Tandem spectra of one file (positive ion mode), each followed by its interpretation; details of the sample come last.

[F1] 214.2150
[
88.0741		3.9
116.1031		3.3
172.1697		22.5 (C10H22NO+ (loss of C3H6))
173.1684		4.0
214.2155		100.0 (precursor)
]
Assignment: Tentative composition C13H28NO+. A better scan would help confirm this. Retention time: 346 s.
Chance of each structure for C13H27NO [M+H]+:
  8-methyl-N-propan-2-ylnonanamide, CC(C)CCCCCCC(=O)NC(C)C (0.11)
  N-propan-2-yldecanamide, CCCCCCCCCC(=O)NC(C)C (0.08)
  other (0.81)

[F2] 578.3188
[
90.0683		4.9
107.0835		5.2
117.0694		13.7 (C9H9+)
131.0832		15.2
133.0968		6.3
135.1128		5.4
145.1029		14.3
159.1145		8.7
177.1095		4.4
201.1626		100.0 (C15H21+)
202.1651		24.9
203.1765		6.4
220.1764		4.6
259.2121		6.7
261.1864		25.6
319.2216		4.6
321.2179		6.6
401.2228		8.3
441.2475		6.8 (C23H37O8+)
461.2495		6.7 (C26H37O7+)
463.2285		11.0
499.2987		4.9
500.2936		6.0
501.2681		49.6 (C25H41O10+ (loss of C2H7NO2))
502.2742		13.2
519.2589		6.7
521.2717		19.8
578.3179		11.9 (precursor)
]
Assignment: Tentative composition C27H48NO12+. A better scan would help confirm this. Retention time: 342 s.

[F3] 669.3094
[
89.0575		3.5
129.0678		4.0
143.0824		3.1
145.1044		3.3
157.0998		4.7
159.1177		2.4
171.1138		3.0
177.1132		3.1
227.1791		29.4 (C17H23+)
228.1836		7.1
237.2254		2.3
287.1980		3.9 (C17H28NaO2+)
327.1953		4.1 (C21H27O3+)
345.2081		4.0
347.2087		3.7
369.2057		3.3
427.2455		3.5 (C24H36NaO5+)
429.2222		7.9 (C23H34NaO6+)
487.2623		2.3
489.2390		5.6
547.2982		3.1 (C23H47O14+)
549.2668		10.2
550.2735		8.5
609.2913		27.0 (C31H45O12+ (loss of H5NaO2))
610.2939		6.3
611.3032		2.4
667.3348		19.5
669.3100		100.0 (precursor)
]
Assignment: Tentative composition C31H50NaO14+. Retention time: 348 s.

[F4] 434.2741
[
79.0543		5.9 (C6H7+)
81.0663		7.9
83.0853		10.4 (C6H11+)
93.0683		6.2
95.0822		16.8
107.0862		15.3 (C8H11+)
109.1000		7.1 (C8H13+)
121.0990		35.1
122.1033		6.8
135.1163		19.2 (C10H15+)
149.1319		11.0 (C11H17+)
175.1517		6.5
177.1631		100.0 (C13H21+)
178.1662		10.1
195.1723		8.3
217.1968		9.5
235.2068		5.8
237.1842		31.3 (C15H25O2+)
238.1779		5.9
268.1501		4.1
295.2335		5.6
297.2029		79.8
298.2066		8.3
311.2937		4.3
355.2493		6.5 (C20H35O5+ (loss of CH5NO3))
357.2267		65.8 (C19H33O6+ (loss of C2H7NO2))
358.2288		11.7
377.2291		8.0
]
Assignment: C21H40NO8+; most likely C21H36O8 as [M+NH4]+. No structure assigned. A better scan would help confirm this. Retention time: 347 s.
Chance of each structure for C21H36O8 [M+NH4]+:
  [7-acetyloxy-4,4-bis(3-acetyloxypropyl)heptyl] acetate, CC(=O)OCCCC(CCCOC(C)=O)(CCCOC(C)=O)CCCOC(C)=O (0.18)
  [(2S,3S,4R)-2,3,4-triacetyloxytridecyl] acetate, CCCCCCCCCC(OC(C)=O)C(OC(C)=O)C(COC(C)=O)OC(C)=O (0.03)
  other (0.79)

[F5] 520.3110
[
89.0589		22.0 (C4H9O2+)
91.0539		15.3 (C7H7+)
93.0676		14.0
95.0852		14.3 (C7H11+)
119.0842		52.0
121.0996		19.9
133.0996		15.5
147.1167		38.4 (C11H15+)
148.1174		11.5
161.1295		28.5
203.1786		70.9 (C15H23+)
204.1808		22.5
243.2236		12.9
261.2195		15.8 (C18H29O+)
263.1991		48.0 (C17H27O2+)
321.2406		12.1 (C20H33O3+)
323.2228		80.6 (C19H31O4+)
381.2631		14.1 (C22H37O5+)
383.2408		76.4 (C21H35O6+)
384.2482		18.1 (C21H36O6+•)
404.2408		12.1 (C23H34NO5+)
405.2263		11.0 (C23H33O6+)
441.2921		20.5
443.2666		100.0
444.2748		27.8
463.2698		11.4
465.2623		12.5
468.7910		12.1
]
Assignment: Tentative composition C25H46NO10+. A better scan would help confirm this. Retention time: 354 s.

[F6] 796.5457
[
87.0406		3.3
89.0600		6.0
117.0694		3.2 (C9H9+)
118.0903		5.2
128.1390		3.7
203.9966		4.1
212.1284		3.3 (C11H18NO3+)
220.1312		3.8 (C11H19NNaO2+)
292.2063		3.4 (C21H26N+)
313.2731		31.0 (C19H37O3+)
314.2724		6.7
373.1812		3.3
405.7893		3.7
436.2820		5.9
447.2048		3.4
454.2902		40.7 (C21H45NO7P+)
455.2912		5.3
476.2818		10.6
569.3087		3.6
575.3424		3.7
587.3508		3.3
636.4177		3.7 (C30H64NNaO9P+)
732.7166		3.4
737.3287		3.9
737.4901		4.2
783.5071		3.3
792.6050		6.2
796.5455		100.0 (precursor)
]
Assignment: A weak lead: PC 34:2;O, C42H80NO9P, [M+Na]+. Another ion of the same compound would help confirm this. Retention time: 353 s.

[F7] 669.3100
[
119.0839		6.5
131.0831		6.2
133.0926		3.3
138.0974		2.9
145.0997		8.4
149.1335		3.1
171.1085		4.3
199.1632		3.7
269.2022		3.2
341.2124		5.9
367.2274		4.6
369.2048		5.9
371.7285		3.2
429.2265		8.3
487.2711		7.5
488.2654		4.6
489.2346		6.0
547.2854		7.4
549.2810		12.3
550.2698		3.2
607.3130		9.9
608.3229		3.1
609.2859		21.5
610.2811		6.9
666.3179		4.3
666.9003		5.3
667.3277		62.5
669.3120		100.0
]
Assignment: Tentative composition C31H50NaO14+. A better scan would help confirm this. Retention time: 342 s.

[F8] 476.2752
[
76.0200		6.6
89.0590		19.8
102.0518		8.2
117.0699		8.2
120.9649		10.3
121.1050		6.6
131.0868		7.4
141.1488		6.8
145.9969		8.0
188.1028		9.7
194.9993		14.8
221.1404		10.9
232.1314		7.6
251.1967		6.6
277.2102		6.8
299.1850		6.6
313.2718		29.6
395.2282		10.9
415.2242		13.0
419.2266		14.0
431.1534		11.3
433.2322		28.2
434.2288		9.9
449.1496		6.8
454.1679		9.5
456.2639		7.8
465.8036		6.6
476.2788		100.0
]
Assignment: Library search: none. Ranked ion formulas (unconfirmed): C23H43NO7P+ (score 0.12, explains 64%). Losses from the precursor: C3H6 to 434.2288. By mass alone: 117.0699 C9H9+, 89.0590 C4H9O2+. Retention time: 354 s.

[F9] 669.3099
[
89.0606		2.2 (C4H9O2+)
117.0674		2.4
129.0727		1.5
133.1004		1.9 (C10H13+)
143.0844		2.5 (C11H11+)
145.0973		2.2
157.1032		1.9
159.1175		1.6 (C12H15+)
161.1315		2.0 (C12H17+)
171.1139		3.0
227.1772		14.1
228.1801		5.4
287.1979		1.8 (C17H28NaO2+)
327.1907		1.6 (C19H28NaO3+)
341.2148		2.0 (C15H33O8+)
345.2079		1.5
355.0050		1.4
429.2290		4.0
489.2449		4.8 (C25H38NaO8+)
549.2660		8.0
550.2704		1.6
607.3098		2.6 (C30H48NaO11+ (loss of CH2O3))
609.2880		15.8 (C29H46NaO12+ (loss of C2H4O2))
610.2940		2.8
610.3219		2.4
666.3611		1.4
667.3268		11.9
669.3109		100.0 (precursor)
]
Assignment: Tentative composition C31H50NaO14+. Retention time: 349 s.

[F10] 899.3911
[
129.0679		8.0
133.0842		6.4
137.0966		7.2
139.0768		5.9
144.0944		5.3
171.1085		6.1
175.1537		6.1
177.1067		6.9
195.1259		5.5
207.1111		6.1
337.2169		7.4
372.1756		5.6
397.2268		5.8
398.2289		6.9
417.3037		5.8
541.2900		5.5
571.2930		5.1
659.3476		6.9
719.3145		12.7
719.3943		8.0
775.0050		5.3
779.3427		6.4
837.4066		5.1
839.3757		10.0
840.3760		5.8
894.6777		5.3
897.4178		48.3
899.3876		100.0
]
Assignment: Tentative composition C41H64NaO20+. A better scan would help confirm this. Retention time: 347 s.

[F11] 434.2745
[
78.0038		5.5
79.0513		7.4
95.0831		16.0
107.0822		20.4
121.0979		16.5
135.1146		26.7
150.1299		7.3
161.1347		5.0
177.1625		100.0 (C13H21+)
178.1655		4.9
195.1736		6.8 (C13H23O+)
217.1894		10.2
237.1876		28.7
252.1861		4.9
253.1817		4.3
265.0320		4.1
273.2404		4.7 (C16H33O3+)
295.2255		10.7 (C18H31O3+)
297.1673		5.0
297.2068		62.6 (C17H29O4+)
298.2154		19.1 (C20H28NO+)
355.2449		12.7 (C20H35O5+ (loss of CH5NO3))
356.2519		8.9
357.2268		80.4 (C19H33O6+ (loss of C2H7NO2))
358.2308		15.3
377.2235		6.8
380.1720		3.9
434.2797		5.3
]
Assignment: C21H40NO8+; most likely C21H36O8 as [M+NH4]+. No structure assigned. A better scan would help confirm this. Retention time: 346 s.
Chance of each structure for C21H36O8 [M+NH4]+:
  [7-acetyloxy-4,4-bis(3-acetyloxypropyl)heptyl] acetate, CC(=O)OCCCC(CCCOC(C)=O)(CCCOC(C)=O)CCCOC(C)=O (0.18)
  [(2S,3S,4R)-2,3,4-triacetyloxytridecyl] acetate, CCCCCCCCCC(OC(C)=O)C(OC(C)=O)C(COC(C)=O)OC(C)=O (0.03)
  other (0.79)

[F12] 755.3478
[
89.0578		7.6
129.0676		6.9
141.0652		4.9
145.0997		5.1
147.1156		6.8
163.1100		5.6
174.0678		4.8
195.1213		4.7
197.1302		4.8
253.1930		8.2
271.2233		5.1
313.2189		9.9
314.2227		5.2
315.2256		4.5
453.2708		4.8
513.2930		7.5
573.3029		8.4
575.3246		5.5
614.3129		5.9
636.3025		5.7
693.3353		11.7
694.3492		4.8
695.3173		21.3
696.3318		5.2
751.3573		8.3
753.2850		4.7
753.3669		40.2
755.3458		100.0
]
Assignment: Tentative composition C35H56NaO16+. Another ion of the same compound would help confirm this. Retention time: 349 s.

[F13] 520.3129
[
89.0601		10.2 (C4H9O2+)
91.0546		6.6 (C7H7+)
93.0675		8.7
119.0820		6.4
121.0996		6.6
123.1160		9.6 (C9H15+)
133.0999		26.4 (C10H13+)
144.0762		9.3
147.1153		35.9
148.1224		6.5
149.1331		6.4 (C11H17+)
161.1339		13.3
203.1779		100.0 (C15H23+)
204.1836		11.1
263.2016		26.3 (C17H27O2+)
264.1997		10.0
321.2432		11.7 (C20H33O3+)
323.2165		44.6
381.2671		7.1
383.2419		57.5 (C21H35O6+)
384.2465		14.7
439.2479		10.5
443.2649		77.7 (C23H39O8+ (loss of C2H7NO2))
444.2631		15.4
463.2597		12.5
499.2223		8.0
509.3265		6.5
518.3514		7.2
]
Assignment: Tentative composition C25H46NO10+. A better scan would help confirm this. Retention time: 355 s.

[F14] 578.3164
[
89.0571		4.7
95.0827		5.1
109.1000		4.4 (C8H13+)
117.0733		5.0
119.0829		5.3
131.0841		12.4
135.1158		3.8
145.1004		14.7 (C11H13+)
147.1157		5.4 (C11H15+)
159.1148		15.2
160.1172		3.8
201.1629		100.0 (C15H21+)
202.1688		6.8
219.1819		6.7
261.1829		18.4 (C17H25O2+)
321.2088		8.1
403.2103		4.4
439.2657		4.7 (C24H39O7+)
441.2339		6.1 (C19H37O11+)
461.2185		4.2 (C25H33O8+)
463.2305		4.1 (C25H35O8+)
501.2697		43.9 (C25H41O10+ (loss of C2H7NO2))
502.2690		10.9
503.2762		4.4
519.2438		4.4 (C24H39O12+ (loss of C3H9N))
521.2764		8.3
523.2556		4.5
578.3215		6.4 (precursor)
]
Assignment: Tentative composition C27H48NO12+. Retention time: 341 s.

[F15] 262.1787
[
143.0700		1.9
159.0793		1.4
160.0766		1.8
161.0743		1.6
174.0842		1.8
188.1037		2.1
189.1205		1.9
201.1112		1.8
211.0044		1.8
214.1259		2.1
229.1460		37.1 (C15H19NO+•)
230.1558		4.0
244.1681		63.8 (C16H22NO+ (loss of H2O))
245.1750		8.7
246.1646		1.4
246.9085		1.4
262.1797		100.0 (precursor)
]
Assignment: C16H24NO2+; most likely C16H23NO2 as [M+H]+. No structure assigned. A better scan would help confirm this. Retention time: 342 s.

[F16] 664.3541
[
80.0537		6.8
119.0838		12.9
129.0678		6.3
133.0847		5.6 (C6H13O3+)
143.0853		9.3 (C11H11+)
145.1021		10.8
157.1029		6.9
171.1159		12.7 (C13H15+)
173.1260		5.9
185.1340		6.2
221.1358		6.5
227.1788		100.0 (C17H23+)
228.1821		13.6
285.2177		6.6
287.1988		22.5 (C19H27O2+)
288.2097		6.4
341.2130		5.2
345.2437		6.3
347.2228		9.2 (C21H31O4+)
348.2363		6.0 (C17H34NO6+)
407.2428		6.0 (C23H35O6+)
527.2981		6.8
549.2753		5.4
585.3234		6.2 (C30H49O11+ (loss of CH5NO3))
587.3054		32.7 (C29H47O12+ (loss of C2H7NO2))
588.3058		7.9
607.3017		6.6
609.2851		19.6
]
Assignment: Tentative composition C31H54NO14+. Another ion of the same compound would help confirm this. Retention time: 349 s.

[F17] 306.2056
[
89.0627		1.2
119.0115		1.1
119.0901		2.5
146.0957		1.5
148.0828		1.9
156.0819		1.1
173.0839		1.2
186.0881		4.1
188.1020		3.6
189.1159		2.2
214.1198		8.6
215.1216		1.1
228.1305		1.2
229.1034		1.2
229.1453		40.7 (C15H19NO+•)
230.1507		5.2
231.1531		1.4
231.7502		1.1
244.1692		100.0 (C16H22NO+ (loss of C2H6O2))
245.1716		15.9
276.1038		1.8
299.3344		1.6
306.2063		94.3 (precursor)
]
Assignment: C18H28NO3+; most likely C18H27NO3 as [M+H]+. No structure assigned. Retention time: 343 s.

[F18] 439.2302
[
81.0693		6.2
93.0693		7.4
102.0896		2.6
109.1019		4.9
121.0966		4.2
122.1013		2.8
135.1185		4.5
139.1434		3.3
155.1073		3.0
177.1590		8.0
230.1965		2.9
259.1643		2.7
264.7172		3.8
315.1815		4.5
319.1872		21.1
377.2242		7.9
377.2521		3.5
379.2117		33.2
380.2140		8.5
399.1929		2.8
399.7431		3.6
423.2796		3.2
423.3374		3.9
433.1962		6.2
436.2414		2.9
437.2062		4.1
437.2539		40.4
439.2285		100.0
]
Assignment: Tentative composition C21H36NaO8+. Retention time: 345 s.

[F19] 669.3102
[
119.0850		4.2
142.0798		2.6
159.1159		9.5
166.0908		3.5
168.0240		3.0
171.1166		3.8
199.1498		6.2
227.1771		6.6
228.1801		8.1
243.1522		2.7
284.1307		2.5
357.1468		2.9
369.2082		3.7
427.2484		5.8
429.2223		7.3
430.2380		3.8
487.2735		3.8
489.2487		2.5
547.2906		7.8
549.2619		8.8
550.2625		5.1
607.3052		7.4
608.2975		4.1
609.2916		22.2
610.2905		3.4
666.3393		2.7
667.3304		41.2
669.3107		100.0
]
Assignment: Tentative composition C31H50NaO14+. A better scan would help confirm this. Retention time: 341 s.

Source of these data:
Organism: Homo sapiens
MS platform: maXis
Study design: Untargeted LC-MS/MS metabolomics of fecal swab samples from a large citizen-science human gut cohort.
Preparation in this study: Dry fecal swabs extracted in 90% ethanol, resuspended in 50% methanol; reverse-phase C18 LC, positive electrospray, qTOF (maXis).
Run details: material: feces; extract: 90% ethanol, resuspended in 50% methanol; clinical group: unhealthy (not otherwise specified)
Dataset: AmericanGut3K dataset
